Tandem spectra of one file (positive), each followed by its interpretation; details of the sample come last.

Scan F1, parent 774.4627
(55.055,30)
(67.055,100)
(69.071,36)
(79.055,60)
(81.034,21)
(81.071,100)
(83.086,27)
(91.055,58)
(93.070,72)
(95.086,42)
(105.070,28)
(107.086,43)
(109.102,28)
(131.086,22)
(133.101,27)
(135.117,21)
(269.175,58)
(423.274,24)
Ion C39H68NO14+, likely [M+NH4]+ of C39H64O14; structure open. Collision energy 27.5.
Peak assignments: 55.055 C4H7+; 67.055 C5H7+; 69.071 C5H9+; 79.055 C6H7+; 81.034 C5H5O+; 81.071 C6H9+; 83.086 C6H11+; 91.055 C7H7+; 93.070 C7H9+; 95.086 C7H11+; 105.070 C8H9+; 107.086 C8H11+; 109.102 C8H13+; 131.086 C10H11+; 133.101 C10H13+; 135.117 C10H15+; 269.175 C15H25O4+; 423.274 C24H39O6+

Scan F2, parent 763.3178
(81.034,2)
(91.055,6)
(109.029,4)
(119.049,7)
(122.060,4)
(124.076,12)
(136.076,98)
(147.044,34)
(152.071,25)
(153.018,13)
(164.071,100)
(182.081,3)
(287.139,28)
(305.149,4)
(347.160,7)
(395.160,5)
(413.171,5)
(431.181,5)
Small ions: 152.071 C8H10NO2+, 136.076 C8H10NO+, 124.076 C7H10NO+, 91.055 C7H7+. Often a marker: 136.076 (tyrosine immonium); isomers are possible. No formula scored well. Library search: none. Collision energy 27.5.

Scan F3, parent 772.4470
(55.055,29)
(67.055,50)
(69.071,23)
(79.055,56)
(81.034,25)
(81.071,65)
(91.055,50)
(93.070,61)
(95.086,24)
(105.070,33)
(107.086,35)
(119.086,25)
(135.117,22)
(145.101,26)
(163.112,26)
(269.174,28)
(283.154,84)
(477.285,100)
Ion C39H66NO14+, likely [M+NH4]+ of C39H62O14; structure open. Collision energy 27.5.
Peak assignments: 55.055 C4H7+; 67.055 C5H7+; 69.071 C5H9+; 79.055 C6H7+; 81.034 C5H5O+; 81.071 C6H9+; 91.055 C7H7+; 93.070 C7H9+; 95.086 C7H11+; 105.070 C8H9+; 107.086 C8H11+; 119.086 C9H11+; 135.117 C10H15+; 145.101 C11H13+; 163.112 C11H15O+; 269.174 C15H25O4+; 283.154 C15H23O5+; 477.285 C27H41O7+

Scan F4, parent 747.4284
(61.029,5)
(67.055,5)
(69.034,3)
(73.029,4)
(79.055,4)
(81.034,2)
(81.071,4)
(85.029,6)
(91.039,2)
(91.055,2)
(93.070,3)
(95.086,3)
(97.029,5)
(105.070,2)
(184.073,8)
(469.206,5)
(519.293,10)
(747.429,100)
Small ions: 105.070 C8H9+, 97.029 C5H5O2+, 95.086 C7H11+, 93.070 C7H9+, 91.055 C7H7+, 91.039 C3H7O3+, 81.034 C5H5O+. Often a marker: 91.055 (benzyl or tropylium); isomers are possible. No formula scored well. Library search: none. Collision energy 27.5.

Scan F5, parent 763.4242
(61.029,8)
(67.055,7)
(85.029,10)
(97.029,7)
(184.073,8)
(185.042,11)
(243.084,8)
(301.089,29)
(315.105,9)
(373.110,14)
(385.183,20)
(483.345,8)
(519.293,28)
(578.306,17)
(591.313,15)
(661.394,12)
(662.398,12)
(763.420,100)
Ion C39H64NaO13+, likely [M+Na]+ of C39H64O13; structure open. Collision energy 27.5.
Peak assignments: 61.029 C2H5O2+; 67.055 C5H7+; 85.029 C4H5O2+; 97.029 C5H5O2+; 184.073 C9H12O4+•; 185.042 C6H10NaO5+; 243.084 C9H16NaO6+; 301.089 C11H18NaO8+; 315.105 C12H20NaO8+; 373.110 C14H22NaO10+; 385.183 C17H30NaO8+; 483.345 C29H48NaO4+; 519.293 C27H44NaO8+; 578.306 C29H47NaO10+•; 591.313 C30H48NaO10+; 763.420 precursor

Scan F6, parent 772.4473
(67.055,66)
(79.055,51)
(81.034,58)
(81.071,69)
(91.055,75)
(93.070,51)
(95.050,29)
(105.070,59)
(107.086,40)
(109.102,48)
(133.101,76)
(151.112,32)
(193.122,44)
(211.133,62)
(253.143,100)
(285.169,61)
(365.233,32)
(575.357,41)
Ion C39H66NO14+, likely [M+NH4]+ of C39H62O14; structure open. Collision energy 27.5.
Peak assignments: 67.055 C5H7+; 79.055 C6H7+; 81.034 C5H5O+; 81.071 C6H9+; 91.055 C7H7+; 93.070 C7H9+; 95.050 C6H7O+; 105.070 C8H9+; 107.086 C8H11+; 109.102 C8H13+; 133.101 C10H13+; 151.112 C10H15O+; 193.122 C12H17O2+; 211.133 C12H19O3+; 253.143 C14H21O4+; 285.169 C15H25O5+; 365.233 C21H33O5+; 575.357 C33H51O8+

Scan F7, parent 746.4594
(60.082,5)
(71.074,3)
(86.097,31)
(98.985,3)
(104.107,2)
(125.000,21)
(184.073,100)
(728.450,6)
Tentatively the lipid PC 30:4;O3 (C38H68NO11P, [M+H]+). Collision energy 27.5.
Peak assignments: 60.082 C3H10N+; 86.097 C5H12N+; 125.000 C2H6O4P+; 184.073 C5H15NO4P+; 728.450 C38H67NO10P+ loss of H2O

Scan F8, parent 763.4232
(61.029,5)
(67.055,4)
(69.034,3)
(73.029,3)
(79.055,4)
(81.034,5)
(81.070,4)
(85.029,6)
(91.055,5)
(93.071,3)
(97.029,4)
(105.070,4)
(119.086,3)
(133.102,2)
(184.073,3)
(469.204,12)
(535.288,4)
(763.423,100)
Ion formula probably C39H64NaO13+. Collision energy 27.5.
Peak assignments: 61.029 C2H5O2+; 67.055 C5H7+; 69.034 C4H5O+; 73.029 C3H5O2+; 79.055 C6H7+; 81.034 C5H5O+; 81.070 C6H9+; 85.029 C4H5O2+; 91.055 C7H7+; 93.071 C7H9+; 97.029 C5H5O2+; 105.070 C8H9+; 119.086 C9H11+; 133.102 C10H13+; 184.073 C9H12O4+•; 469.204 C21H34NaO10+; 535.288 C27H44NaO9+; 763.423 precursor

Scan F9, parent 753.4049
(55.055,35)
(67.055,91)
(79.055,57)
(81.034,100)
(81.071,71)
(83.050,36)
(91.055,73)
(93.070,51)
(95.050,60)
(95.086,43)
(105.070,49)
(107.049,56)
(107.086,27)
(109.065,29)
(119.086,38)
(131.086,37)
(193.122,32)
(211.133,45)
Small ions: 131.086 C10H11+, 119.086 C9H11+, 109.065 C7H9O+, 107.086 C8H11+, 107.049 C7H7O+, 105.070 C8H9+, 95.086 C7H11+, 95.050 C6H7O+, 93.070 C7H9+, 91.055 C7H7+. Often a marker: 91.055 (benzyl or tropylium); isomers are possible. No formula scored well. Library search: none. Collision energy 27.5.

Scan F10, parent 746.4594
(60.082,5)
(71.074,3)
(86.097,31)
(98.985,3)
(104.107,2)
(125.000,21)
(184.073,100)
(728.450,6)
Tentatively the lipid PC 30:4;O3 (C38H68NO11P, [M+H]+). Collision energy 27.5.
Peak assignments: 60.082 C3H10N+; 86.097 C5H12N+; 125.000 C2H6O4P+; 184.073 C5H15NO4P+; 728.450 C38H67NO10P+ loss of H2O

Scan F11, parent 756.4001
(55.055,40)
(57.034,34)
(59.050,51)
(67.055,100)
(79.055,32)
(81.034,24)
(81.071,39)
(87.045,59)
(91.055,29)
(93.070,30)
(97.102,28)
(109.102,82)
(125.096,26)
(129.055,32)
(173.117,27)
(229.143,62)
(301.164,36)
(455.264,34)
Small ions: 173.117 C9H17O3+, 129.055 C6H9O3+, 125.096 C8H13O+, 109.102 C8H13+, 97.102 C7H13+, 93.070 C7H9+, 91.055 C7H7+. Often a marker: 91.055 (benzyl or tropylium); isomers are possible. No formula scored well. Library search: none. Collision energy 27.5.

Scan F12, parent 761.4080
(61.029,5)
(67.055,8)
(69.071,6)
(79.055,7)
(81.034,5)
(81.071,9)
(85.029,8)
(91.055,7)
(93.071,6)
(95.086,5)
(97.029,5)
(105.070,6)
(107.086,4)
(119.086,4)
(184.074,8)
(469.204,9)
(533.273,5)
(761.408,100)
Small ions: 119.086 C9H11+, 105.070 C8H9+, 97.029 C5H5O2+, 91.055 C7H7+. Often a marker: 91.055 (benzyl or tropylium); isomers are possible. No formula scored well. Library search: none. Collision energy 27.5.

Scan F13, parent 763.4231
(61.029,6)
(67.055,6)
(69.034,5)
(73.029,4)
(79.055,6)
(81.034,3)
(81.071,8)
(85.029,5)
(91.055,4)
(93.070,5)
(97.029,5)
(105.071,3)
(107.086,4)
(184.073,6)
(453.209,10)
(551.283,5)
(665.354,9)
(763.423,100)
Small ions: 107.086 C8H11+, 93.070 C7H9+. No formula scored well. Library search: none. Collision energy 27.5.

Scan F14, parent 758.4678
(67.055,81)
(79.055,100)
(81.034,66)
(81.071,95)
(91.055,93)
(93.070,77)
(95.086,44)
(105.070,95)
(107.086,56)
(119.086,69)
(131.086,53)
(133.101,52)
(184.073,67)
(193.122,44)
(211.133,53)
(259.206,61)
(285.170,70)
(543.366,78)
Small ions: 133.101 C10H13+, 131.086 C10H11+, 119.086 C9H11+, 107.086 C8H11+, 105.070 C8H9+, 95.086 C7H11+, 93.070 C7H9+, 91.055 C7H7+. Often a marker: 91.055 (benzyl or tropylium); isomers are possible. No formula scored well. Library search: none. Collision energy 27.5.

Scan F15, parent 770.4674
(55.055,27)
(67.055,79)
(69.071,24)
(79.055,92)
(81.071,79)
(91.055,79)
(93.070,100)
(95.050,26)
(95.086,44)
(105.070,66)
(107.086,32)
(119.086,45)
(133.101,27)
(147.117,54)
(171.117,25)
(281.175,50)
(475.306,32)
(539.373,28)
Small ions: 171.117 C13H15+, 147.117 C11H15+, 133.101 C10H13+, 119.086 C9H11+, 107.086 C8H11+, 105.070 C8H9+, 95.086 C7H11+, 95.050 C6H7O+, 93.070 C7H9+, 91.055 C7H7+. Often a marker: 91.055 (benzyl or tropylium); isomers are possible. No formula scored well. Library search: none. Collision energy 27.5.

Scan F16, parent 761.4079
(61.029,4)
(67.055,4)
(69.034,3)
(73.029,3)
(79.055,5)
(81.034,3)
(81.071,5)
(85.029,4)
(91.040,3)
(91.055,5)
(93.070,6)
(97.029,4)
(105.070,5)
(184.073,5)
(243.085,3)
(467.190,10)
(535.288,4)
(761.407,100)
Small ions: 105.070 C8H9+, 97.029 C5H5O2+, 93.070 C7H9+, 91.055 C7H7+. Often a marker: 91.055 (benzyl or tropylium); isomers are possible. No formula scored well. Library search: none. Collision energy 27.5.

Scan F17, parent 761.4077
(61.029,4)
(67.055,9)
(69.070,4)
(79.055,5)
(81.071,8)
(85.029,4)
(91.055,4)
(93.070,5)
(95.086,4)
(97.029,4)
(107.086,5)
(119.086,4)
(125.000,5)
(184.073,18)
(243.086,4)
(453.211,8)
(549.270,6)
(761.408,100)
Small ions: 119.086 C9H11+, 107.086 C8H11+, 97.029 C5H5O2+, 95.086 C7H11+, 93.070 C7H9+, 91.055 C7H7+. Often a marker: 91.055 (benzyl or tropylium); isomers are possible. No formula scored well. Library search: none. Collision energy 27.5.

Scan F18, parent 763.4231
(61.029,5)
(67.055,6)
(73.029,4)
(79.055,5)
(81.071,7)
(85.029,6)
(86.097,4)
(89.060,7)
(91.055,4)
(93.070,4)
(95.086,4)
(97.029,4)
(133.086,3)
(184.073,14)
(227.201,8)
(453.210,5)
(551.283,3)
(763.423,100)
Small ions: 133.086 C6H13O3+, 97.029 C5H5O2+, 95.086 C7H11+, 93.070 C7H9+, 91.055 C7H7+, 89.060 C4H9O2+, 85.029 C4H5O2+. Often a marker: 133.086 (polyethylene glycol unit), 91.055 (benzyl or tropylium), 89.060 (polyethylene glycol unit); isomers are possible. No formula scored well. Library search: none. Collision energy 27.5.

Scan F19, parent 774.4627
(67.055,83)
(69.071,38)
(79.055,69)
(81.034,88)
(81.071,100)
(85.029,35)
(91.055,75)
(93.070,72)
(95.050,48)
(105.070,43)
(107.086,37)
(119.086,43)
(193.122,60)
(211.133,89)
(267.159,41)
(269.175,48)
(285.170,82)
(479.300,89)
Ion C39H68NO14+, likely [M+NH4]+ of C39H64O14; structure open. Collision energy 27.5.
Peak assignments: 67.055 C5H7+; 69.071 C5H9+; 79.055 C6H7+; 81.034 C5H5O+; 81.071 C6H9+; 85.029 C4H5O2+; 91.055 C7H7+; 93.070 C7H9+; 95.050 C6H7O+; 105.070 C8H9+; 107.086 C8H11+; 119.086 C9H11+; 193.122 C12H17O2+; 211.133 C12H19O3+; 267.159 C15H23O4+; 269.175 C15H25O4+; 285.170 C15H25O5+; 479.300 C27H43O7+

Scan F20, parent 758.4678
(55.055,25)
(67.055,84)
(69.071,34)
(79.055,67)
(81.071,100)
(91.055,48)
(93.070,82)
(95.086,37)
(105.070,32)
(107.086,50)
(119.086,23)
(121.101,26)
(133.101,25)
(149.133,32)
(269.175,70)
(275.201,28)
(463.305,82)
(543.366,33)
Ion formula probably C39H68NO13+. Collision energy 27.5.
Peak assignments: 55.055 C4H7+; 67.055 C5H7+; 69.071 C5H9+; 79.055 C6H7+; 81.071 C6H9+; 91.055 C7H7+; 93.070 C7H9+; 95.086 C7H11+; 105.070 C8H9+; 107.086 C8H11+; 119.086 C9H11+; 121.101 C9H13+; 133.101 C10H13+; 149.133 C11H17+; 269.175 C15H25O4+; 275.201 C18H27O2+; 463.305 C27H43O6+

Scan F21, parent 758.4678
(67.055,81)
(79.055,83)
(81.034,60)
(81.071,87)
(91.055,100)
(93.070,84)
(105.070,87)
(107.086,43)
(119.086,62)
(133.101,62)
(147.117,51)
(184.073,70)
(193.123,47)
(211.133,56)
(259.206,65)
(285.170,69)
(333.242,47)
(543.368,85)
Small ions: 147.117 C11H15+, 133.101 C10H13+, 119.086 C9H11+, 107.086 C8H11+, 105.070 C8H9+, 93.070 C7H9+, 91.055 C7H7+. Often a marker: 91.055 (benzyl or tropylium); isomers are possible. No formula scored well. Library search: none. Collision energy 27.5.

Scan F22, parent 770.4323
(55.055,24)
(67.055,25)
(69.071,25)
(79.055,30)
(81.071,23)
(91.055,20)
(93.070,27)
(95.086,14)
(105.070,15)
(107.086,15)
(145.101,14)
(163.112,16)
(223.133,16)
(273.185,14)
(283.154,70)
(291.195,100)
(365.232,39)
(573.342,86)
Ion C39H64NO14+, likely [M+NH4]+ of C39H60O14; structure open. Collision energy 27.5.
Peak assignments: 55.055 C4H7+; 67.055 C5H7+; 69.071 C5H9+; 79.055 C6H7+; 81.071 C6H9+; 91.055 C7H7+; 93.070 C7H9+; 95.086 C7H11+; 105.070 C8H9+; 107.086 C8H11+; 145.101 C11H13+; 163.112 C11H15O+; 223.133 C13H19O3+; 273.185 C18H25O2+; 283.154 C15H23O5+; 291.195 C18H27O3+; 365.232 C21H33O5+; 573.342 C33H49O8+

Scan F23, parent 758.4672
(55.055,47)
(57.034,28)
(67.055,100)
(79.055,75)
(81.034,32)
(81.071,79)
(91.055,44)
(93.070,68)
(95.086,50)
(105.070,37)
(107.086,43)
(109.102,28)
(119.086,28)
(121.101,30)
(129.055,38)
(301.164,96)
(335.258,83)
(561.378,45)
Ion C39H68NO13+, likely [M+NH4]+ of C39H64O13; structure open. Collision energy 27.5.
Peak assignments: 55.055 C4H7+; 57.034 C3H5O+; 67.055 C5H7+; 79.055 C6H7+; 81.034 C5H5O+; 81.071 C6H9+; 91.055 C7H7+; 93.070 C7H9+; 95.086 C7H11+; 105.070 C8H9+; 107.086 C8H11+; 109.102 C8H13+; 119.086 C9H11+; 121.101 C9H13+; 129.055 C6H9O3+; 301.164 C15H25O6+; 335.258 C21H35O3+; 561.378 C33H53O7+

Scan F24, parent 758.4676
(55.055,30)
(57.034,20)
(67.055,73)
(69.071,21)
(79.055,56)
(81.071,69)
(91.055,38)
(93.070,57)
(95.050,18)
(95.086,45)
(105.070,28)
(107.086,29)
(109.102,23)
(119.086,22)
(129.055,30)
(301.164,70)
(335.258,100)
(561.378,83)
Ion C39H68NO13+, likely [M+NH4]+ of C39H64O13; structure open. Collision energy 27.5.
Peak assignments: 55.055 C4H7+; 57.034 C3H5O+; 67.055 C5H7+; 69.071 C5H9+; 79.055 C6H7+; 81.071 C6H9+; 91.055 C7H7+; 93.070 C7H9+; 95.050 C6H7O+; 95.086 C7H11+; 105.070 C8H9+; 107.086 C8H11+; 109.102 C8H13+; 119.086 C9H11+; 129.055 C6H9O3+; 301.164 C15H25O6+; 335.258 C21H35O3+; 561.378 C33H53O7+

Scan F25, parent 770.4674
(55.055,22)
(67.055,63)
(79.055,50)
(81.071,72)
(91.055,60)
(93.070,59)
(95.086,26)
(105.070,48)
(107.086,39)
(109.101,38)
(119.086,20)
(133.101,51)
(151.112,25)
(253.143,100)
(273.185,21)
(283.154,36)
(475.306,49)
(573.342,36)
Small ions: 151.112 C10H15O+, 133.101 C10H13+, 119.086 C9H11+, 109.101 C8H13+, 107.086 C8H11+, 105.070 C8H9+, 95.086 C7H11+, 93.070 C7H9+, 91.055 C7H7+. Often a marker: 91.055 (benzyl or tropylium); isomers are possible. No formula scored well. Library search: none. Collision energy 27.5.

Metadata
Study organism: Triadica sebifera
Mass spectrometer: Q Exactive
Project: Reference metabolome of Triadica sebifera, several tissues, redundant spectra removed
